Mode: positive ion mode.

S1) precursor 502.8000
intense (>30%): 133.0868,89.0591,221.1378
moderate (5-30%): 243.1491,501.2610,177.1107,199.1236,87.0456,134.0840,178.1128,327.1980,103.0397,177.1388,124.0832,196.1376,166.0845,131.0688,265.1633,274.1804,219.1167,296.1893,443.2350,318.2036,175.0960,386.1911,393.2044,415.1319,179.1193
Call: Low-mass fragments fit 89.0591 C4H9O2+, 87.0456 C4H7O2+. Observed at 3.4 min.

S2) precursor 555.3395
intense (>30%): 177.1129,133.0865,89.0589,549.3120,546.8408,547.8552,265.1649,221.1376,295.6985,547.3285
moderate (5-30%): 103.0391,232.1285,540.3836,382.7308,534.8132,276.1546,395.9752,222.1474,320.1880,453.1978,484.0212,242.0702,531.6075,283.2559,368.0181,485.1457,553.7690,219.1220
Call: Ion formula probably C26H51O12+. This scan alone may not settle the call. Observed at 3.5 min.

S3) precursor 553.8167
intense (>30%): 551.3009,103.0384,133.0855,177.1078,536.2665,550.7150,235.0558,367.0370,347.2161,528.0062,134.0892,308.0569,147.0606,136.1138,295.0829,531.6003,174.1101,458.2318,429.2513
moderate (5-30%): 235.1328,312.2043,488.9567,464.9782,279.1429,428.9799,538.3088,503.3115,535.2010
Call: Low-mass fragments fit 136.1138 C9H14N+, 103.0384 C4H7O3+. Observed at 3.6 min.

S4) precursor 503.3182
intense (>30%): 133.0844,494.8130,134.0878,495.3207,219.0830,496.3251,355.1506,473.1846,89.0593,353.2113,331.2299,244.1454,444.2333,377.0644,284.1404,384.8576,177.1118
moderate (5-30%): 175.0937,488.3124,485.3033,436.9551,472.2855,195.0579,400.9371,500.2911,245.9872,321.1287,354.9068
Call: Losses from the precursor: H2O to 485.3033. Low-mass fragments fit 89.0593 C4H9O2+. Observed at 3.4 min.

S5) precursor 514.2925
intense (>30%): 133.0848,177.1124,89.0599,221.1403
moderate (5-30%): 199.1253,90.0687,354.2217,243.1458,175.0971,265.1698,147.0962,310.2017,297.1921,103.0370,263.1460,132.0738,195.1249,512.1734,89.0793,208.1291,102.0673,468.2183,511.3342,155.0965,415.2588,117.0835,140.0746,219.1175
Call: Tentative formulas, best first: C26H45NO7P+, score 0.33. Low-mass fragments fit 103.0370 C4H7O3+, 89.0599 C4H9O2+. Observed at 3.5 min.

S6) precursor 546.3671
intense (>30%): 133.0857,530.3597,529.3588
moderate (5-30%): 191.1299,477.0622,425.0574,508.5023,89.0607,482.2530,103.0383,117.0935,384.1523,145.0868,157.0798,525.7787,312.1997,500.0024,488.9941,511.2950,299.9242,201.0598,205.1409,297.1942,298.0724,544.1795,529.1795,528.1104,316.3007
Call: Low-mass fragments fit 103.0383 C4H7O3+, 89.0607 C4H9O2+. Observed at 3.7 min.

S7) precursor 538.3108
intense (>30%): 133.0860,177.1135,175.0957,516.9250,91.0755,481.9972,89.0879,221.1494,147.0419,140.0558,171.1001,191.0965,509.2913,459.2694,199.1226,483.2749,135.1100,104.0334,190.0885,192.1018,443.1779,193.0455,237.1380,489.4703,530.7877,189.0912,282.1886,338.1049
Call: Low-mass fragments fit 104.0334 C3H6NO3+, 91.0755 C4H11O2+. Observed at 3.5 min.

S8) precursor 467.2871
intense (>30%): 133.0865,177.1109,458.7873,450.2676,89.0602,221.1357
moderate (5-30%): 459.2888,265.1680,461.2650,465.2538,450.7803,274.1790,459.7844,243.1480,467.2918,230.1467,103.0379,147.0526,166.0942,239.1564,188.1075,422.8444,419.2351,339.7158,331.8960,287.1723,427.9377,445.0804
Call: Low-mass fragments fit 103.0379 C4H7O3+, 89.0602 C4H9O2+. Observed at 3.4 min.

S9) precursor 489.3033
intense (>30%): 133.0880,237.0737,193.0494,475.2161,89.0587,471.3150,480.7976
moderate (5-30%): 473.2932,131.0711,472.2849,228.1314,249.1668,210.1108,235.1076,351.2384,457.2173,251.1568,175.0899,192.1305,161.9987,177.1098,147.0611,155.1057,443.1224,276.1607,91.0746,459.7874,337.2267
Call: Ion formula probably C20H45N2O11+. This ion alone may not settle the call. Confidence 0.74. Observed at 3.4 min.
Peak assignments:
  351.2384 C17H35O7+
  249.1668 C12H25O5+
  235.1076 C12H15N2O3+
  210.1108 C11H16NO3+
  193.0494 C10H9O4+
  177.1098 C8H17O4+
  155.1057 C9H15O2+
  131.0711 C6H11O3+
  91.0746 C4H11O2+
  89.0587 C4H9O2+

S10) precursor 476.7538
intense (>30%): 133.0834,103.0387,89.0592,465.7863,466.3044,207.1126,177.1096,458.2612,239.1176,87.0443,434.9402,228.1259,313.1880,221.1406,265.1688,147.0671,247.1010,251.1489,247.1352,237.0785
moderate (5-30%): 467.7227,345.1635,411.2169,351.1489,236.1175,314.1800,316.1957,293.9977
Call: Low-mass fragments fit 89.0592 C4H9O2+, 87.0443 C4H7O2+. Observed at 3.4 min.

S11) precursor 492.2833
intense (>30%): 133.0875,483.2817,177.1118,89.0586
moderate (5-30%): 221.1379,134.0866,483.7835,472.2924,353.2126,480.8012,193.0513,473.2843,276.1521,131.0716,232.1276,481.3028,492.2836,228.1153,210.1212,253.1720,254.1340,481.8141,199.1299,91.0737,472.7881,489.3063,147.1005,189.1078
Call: Low-mass fragments fit 91.0737 C4H11O2+, 89.0586 C4H9O2+. Observed at 3.4 min.

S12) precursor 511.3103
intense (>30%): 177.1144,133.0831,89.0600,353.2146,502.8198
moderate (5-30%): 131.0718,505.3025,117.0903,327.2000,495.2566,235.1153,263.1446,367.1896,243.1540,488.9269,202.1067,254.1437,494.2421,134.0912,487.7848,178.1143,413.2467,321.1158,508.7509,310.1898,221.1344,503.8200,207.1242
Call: Ion formula probably C24H47O11+. Some main peaks are unassigned, so the spectrum may be mixed. Observed at 3.5 min.

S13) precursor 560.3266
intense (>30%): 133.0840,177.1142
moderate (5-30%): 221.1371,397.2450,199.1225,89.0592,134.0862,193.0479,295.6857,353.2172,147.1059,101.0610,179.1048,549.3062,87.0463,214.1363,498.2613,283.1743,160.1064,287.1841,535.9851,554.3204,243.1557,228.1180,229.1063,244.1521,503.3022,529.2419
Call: Ion formula probably C24H50NO13+. This scan alone may not settle the call. Confidence 0.77. Observed at 3.6 min.
Peak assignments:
  503.3022 C22H47O12+
  397.2450 C18H37O9+
  353.2172 C16H33O8+
  287.1841 C15H27O5+
  283.1743 C12H27O7+
  244.1521 C12H22NO4+
  229.1063 C11H17O5+
  221.1371 C10H21O5+
  193.0479 C10H9O4+
  179.1048 C11H15O2+
  133.0840 C6H13O3+
  101.0610 C5H9O2+
  89.0592 C4H9O2+

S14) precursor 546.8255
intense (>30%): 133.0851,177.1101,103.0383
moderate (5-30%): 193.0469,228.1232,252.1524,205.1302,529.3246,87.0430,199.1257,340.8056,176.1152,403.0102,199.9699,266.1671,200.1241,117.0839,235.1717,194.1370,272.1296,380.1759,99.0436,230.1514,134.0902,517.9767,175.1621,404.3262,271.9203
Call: Low-mass fragments fit 103.0383 C4H7O3+, 87.0430 C4H7O2+. Observed at 3.5 min.

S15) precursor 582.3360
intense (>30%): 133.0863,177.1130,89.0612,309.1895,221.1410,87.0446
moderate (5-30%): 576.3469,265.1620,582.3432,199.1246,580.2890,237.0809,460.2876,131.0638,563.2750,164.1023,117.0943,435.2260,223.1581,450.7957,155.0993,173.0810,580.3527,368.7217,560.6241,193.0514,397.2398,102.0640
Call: Low-mass fragments fit 89.0612 C4H9O2+, 87.0446 C4H7O2+. Observed at 3.6 min.

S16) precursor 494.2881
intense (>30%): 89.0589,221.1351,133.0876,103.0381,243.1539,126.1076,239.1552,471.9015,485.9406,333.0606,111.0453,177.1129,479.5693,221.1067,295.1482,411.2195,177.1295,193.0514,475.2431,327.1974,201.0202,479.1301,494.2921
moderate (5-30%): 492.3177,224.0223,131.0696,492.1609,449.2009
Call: Low-mass fragments fit 103.0381 C4H7O3+, 89.0589 C4H9O2+. Observed at 3.5 min.

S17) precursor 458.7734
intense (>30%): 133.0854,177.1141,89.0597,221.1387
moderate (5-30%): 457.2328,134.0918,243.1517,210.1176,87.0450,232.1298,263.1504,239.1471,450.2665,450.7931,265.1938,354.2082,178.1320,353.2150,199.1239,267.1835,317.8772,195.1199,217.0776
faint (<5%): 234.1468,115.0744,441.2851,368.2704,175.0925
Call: Low-mass fragments fit 89.0597 C4H9O2+, 87.0450 C4H7O2+. Observed at 3.4 min.

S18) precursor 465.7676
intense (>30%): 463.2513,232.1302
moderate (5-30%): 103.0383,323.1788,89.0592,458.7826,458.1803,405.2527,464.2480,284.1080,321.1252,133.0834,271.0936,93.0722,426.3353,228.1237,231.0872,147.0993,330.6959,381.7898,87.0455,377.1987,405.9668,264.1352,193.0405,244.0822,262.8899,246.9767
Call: Low-mass fragments fit 103.0383 C4H7O3+, 89.0592 C4H9O2+, 87.0455 C4H7O2+. Observed at 3.4 min.

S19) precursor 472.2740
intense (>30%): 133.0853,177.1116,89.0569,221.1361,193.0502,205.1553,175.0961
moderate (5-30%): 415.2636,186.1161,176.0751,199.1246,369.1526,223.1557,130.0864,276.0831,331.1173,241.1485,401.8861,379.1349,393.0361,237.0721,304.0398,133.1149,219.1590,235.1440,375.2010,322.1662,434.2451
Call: Ion formula probably C20H42NO11+. Confidence 0.85. Observed at 3.4 min.
Peak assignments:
  375.2010 C18H31O8+
  221.1361 C10H21O5+
  219.1590 C11H23O4+
  193.0502 C10H9O4+
  177.1116 C8H17O4+
  175.0961 C8H15O4+
  133.0853 C6H13O3+
  130.0864 C6H12NO2+

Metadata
Sample origin: Homo sapiens
Instrument: maXis
Preparation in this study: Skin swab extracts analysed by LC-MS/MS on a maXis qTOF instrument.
Material: skin swab extract
Dataset: skin swabs
